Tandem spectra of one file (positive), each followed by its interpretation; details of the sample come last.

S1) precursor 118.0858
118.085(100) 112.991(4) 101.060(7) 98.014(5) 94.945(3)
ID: Ion formula C5H12NO2+; adduct and structure open. Retention 288 s.

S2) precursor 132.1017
132.102(100)(precursor) 122.018(6) 118.066(3) 116.069(3) 113.963(7) 99.022(3) 98.973(3) 93.021(3) 87.098(6) 86.096(63)(C5H12N+ (CH2O2 lost))
ID: Likely formula C6H13NO2 ([M+H]+, ion C6H14NO2+). Class: Carboxylic acids and derivatives. This scan alone may not settle the call. Retention 223 s.
Ranked candidates for C6H13NO2 [M+H]+: Leucine, CC(C)CC(N)C(=O)O (0.27) | other (0.73)

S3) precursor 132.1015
132.101(100)(precursor) 129.053(3) 122.012(5) 113.959(8) 112.028(10) 87.098(10) 86.095(80)(C5H12N+ (CH2O2 lost))
ID: [M+H]+ of C6H13NO2; a weak lead is Leucine, CC(C)CC(N)C(=O)O or something close to it. Class: Carboxylic acids and derivatives. Retention 295 s.
Ranked candidates for C6H13NO2 [M+H]+: Leucine, CC(C)CC(N)C(=O)O (0.60) | Isoleucine, CCC(C)C(N)C(=O)O (0.07) | other (0.33)

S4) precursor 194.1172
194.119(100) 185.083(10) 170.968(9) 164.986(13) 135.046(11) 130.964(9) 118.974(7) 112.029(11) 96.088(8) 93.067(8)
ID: Ion formula C11H16NO2+; adduct and structure open. This scan alone may not settle the call. Retention 204 s.

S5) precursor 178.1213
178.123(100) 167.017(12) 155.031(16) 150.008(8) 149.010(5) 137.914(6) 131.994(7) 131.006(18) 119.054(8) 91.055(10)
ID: Ion formula C11H16NO+; adduct and structure open. This scan alone may not settle the call. Retention 235 s.

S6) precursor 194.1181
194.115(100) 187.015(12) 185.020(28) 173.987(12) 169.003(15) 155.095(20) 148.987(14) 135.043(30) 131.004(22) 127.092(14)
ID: Ion formula probably C11H16NO2+. This scan alone may not settle the call. Retention 227 s.

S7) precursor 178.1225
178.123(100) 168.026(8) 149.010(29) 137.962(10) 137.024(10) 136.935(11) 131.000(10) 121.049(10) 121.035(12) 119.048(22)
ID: Ion formula C11H16NO+; adduct and structure open. This scan alone may not settle the call. Retention 301 s.

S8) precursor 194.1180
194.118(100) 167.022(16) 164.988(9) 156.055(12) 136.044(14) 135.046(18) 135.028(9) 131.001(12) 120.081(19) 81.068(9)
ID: Ion formula probably C11H16NO2+. This scan alone may not settle the call. Retention 260 s.

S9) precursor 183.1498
183.149(100)(precursor) 159.969(9) 157.142(11) 156.138(91)(C9H18NO+ (HCN lost)) 141.955(6)
ID: Likely formula C10H18N2O ([M+H]+, ion C10H19N2O+). This scan alone may not settle the call. Retention 210 s.

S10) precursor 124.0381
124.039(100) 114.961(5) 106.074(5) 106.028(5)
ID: Ion formula probably C6H6NO2+. This scan alone may not settle the call. Retention 187 s.

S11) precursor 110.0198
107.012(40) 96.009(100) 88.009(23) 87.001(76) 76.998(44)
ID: Probably not a sample metabolite as such: magnesium adduct ion, MgC2H7O2Na+. This scan alone may not settle the call. Retention 213 s.

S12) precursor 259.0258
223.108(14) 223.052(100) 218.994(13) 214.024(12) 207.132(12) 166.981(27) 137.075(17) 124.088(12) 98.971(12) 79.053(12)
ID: Probably not a sample metabolite as such: iron adduct ion, FeC9H15O5+. This scan alone may not settle the call. Retention 246 s.

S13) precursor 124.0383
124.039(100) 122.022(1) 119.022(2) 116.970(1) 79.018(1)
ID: Ion formula probably C6H6NO2+. This scan alone may not settle the call. Retention 258 s.

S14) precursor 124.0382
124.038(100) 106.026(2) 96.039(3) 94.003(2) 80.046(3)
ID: Ion formula C6H6NO2+; adduct and structure open. This scan alone may not settle the call. Retention 218 s.

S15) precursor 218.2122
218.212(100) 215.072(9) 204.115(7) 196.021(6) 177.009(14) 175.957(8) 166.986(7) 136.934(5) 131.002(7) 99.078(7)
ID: Ion formula C12H28NO2+; adduct and structure open. This scan alone may not settle the call. Retention 205 s.

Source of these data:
Instrument: maXis
Method: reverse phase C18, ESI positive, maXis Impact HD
Run type: blank
Title: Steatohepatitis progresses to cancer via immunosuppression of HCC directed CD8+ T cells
